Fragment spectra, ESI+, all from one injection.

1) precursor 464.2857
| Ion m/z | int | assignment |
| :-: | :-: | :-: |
| 97.1016 | 30 | C7H13+ |
| 121.1013 | 26 | C9H13+ |
| 125.0962 | 45 |  |
| 139.1117 | 36 | C9H15O+ |
| 189.1120 | 50 | C9H17O4+ |
| 203.1276 | 50 | C10H19O4+ |
| 227.1275 | 48 | C12H19O4+ |
| 241.1432 | 62 | C13H21O4+ |
| 245.1381 | 100 | C12H21O5+ |
| 249.1093 | 36 |  |
| 259.1537 | 68 | C13H23O5+ |
| 411.2374 | 26 | C22H35O7+ |
| 429.2482 | 55 | C22H37O8+ |
| 430.2524 | 16 |  |
Which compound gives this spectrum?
Ion formula probably C22H42NO9+. RT = 4.2 min

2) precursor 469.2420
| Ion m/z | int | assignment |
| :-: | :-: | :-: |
| 81.0704 | 11 | C6H9+ |
| 83.0860 | 13 | C6H11+ |
| 93.0713 | 10 |  |
| 97.1016 | 37 | C7H13+ |
| 107.0859 | 18 | C8H11+ |
| 125.0962 | 48 |  |
| 133.1012 | 22 | C10H13+ |
| 151.1117 | 10 | C10H15O+ |
| 161.0960 | 13 | C11H13O+ |
| 189.1147 | 30 |  |
| 225.1107 | 15 | C10H18NaO4+ |
| 227.1275 | 19 | C12H19O4+ |
| 281.1371 | 9 | C13H22NaO5+ |
| 469.2407 | 100 | precursor |
What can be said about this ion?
Ion formula probably C22H38NaO9+. RT = 4.2 min

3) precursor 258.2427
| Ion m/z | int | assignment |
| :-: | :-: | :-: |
| 81.0705 | 4 | C6H9+ |
| 93.0714 | 2 |  |
| 95.0870 | 2 |  |
| 97.1026 | 2 |  |
| 104.0709 | 18 | C4H10NO2+ |
| 107.0871 | 3 |  |
| 113.0614 | 2 |  |
| 121.1014 | 8 | C9H13+ |
| 139.1118 | 4 | C9H15O+ |
| 149.0963 | 3 |  |
| 159.1168 | 2 |  |
| 167.1091 | 3 |  |
| 203.1308 | 4 |  |
| 258.2425 | 100 | precursor |
Which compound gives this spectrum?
Ion formula probably C15H32NO2+. The call may need more than this one scan. RT = 4.2 min

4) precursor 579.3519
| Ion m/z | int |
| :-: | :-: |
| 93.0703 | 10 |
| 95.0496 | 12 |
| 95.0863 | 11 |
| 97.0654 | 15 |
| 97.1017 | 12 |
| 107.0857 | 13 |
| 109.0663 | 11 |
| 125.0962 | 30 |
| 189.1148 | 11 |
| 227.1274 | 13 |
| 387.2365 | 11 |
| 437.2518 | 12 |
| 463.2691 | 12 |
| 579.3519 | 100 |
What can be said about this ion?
Ion formula probably C32H51O9+. This scan alone may not settle the call. RT = 4.2 min

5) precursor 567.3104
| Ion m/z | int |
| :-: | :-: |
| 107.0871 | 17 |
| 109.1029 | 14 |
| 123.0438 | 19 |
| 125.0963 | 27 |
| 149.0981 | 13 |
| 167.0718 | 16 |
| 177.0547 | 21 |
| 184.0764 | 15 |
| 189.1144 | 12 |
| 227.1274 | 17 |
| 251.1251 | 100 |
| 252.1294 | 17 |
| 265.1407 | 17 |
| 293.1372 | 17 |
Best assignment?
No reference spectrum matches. No confident formula. RT = 4.2 min

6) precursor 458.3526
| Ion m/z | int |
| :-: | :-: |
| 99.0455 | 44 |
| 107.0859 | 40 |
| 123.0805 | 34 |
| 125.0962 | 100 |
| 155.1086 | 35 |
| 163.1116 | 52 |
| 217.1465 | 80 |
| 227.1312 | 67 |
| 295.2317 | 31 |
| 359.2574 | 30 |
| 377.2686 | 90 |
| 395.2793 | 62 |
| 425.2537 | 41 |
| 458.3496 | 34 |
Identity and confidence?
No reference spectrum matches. No confident formula. Fragments with one fitting formula: 107.0859 C8H11+. RT = 4.2 min

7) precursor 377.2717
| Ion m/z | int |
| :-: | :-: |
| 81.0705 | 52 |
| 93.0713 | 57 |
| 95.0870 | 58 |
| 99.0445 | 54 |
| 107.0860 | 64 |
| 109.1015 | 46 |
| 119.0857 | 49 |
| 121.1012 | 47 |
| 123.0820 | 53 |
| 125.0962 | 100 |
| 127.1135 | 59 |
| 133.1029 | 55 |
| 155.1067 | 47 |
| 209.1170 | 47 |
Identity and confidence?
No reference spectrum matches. No confident formula. Fragments with one fitting formula: 121.1012 C9H13+, 119.0857 C9H11+, 109.1015 C8H13+, 107.0860 C8H11+, 99.0445 C5H7O2+, 81.0705 C6H9+. RT = 4.3 min

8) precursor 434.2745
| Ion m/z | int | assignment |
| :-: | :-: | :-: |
| 97.1016 | 24 | C7H13+ |
| 109.1015 | 49 | C8H13+ |
| 125.0962 | 50 |  |
| 155.1065 | 11 | C9H15O2+ |
| 173.1172 | 23 | C9H17O3+ |
| 189.1120 | 51 | C9H17O4+ |
| 227.1275 | 100 | C12H19O4+ |
| 228.1310 | 17 |  |
| 229.1433 | 76 | C12H21O4+ |
| 230.1466 | 13 |  |
| 245.1380 | 76 | C12H21O5+ |
| 246.1414 | 13 |  |
| 399.2373 | 66 | C21H35O7+ |
| 400.2408 | 17 |  |
Identity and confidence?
C21H40NO8+; most likely C21H36O8 as [M+NH4]+. No structure assigned. RT = 4.3 min

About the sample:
Organism or sample type: Homo sapiens
MS platform: Q Exactive
Preparation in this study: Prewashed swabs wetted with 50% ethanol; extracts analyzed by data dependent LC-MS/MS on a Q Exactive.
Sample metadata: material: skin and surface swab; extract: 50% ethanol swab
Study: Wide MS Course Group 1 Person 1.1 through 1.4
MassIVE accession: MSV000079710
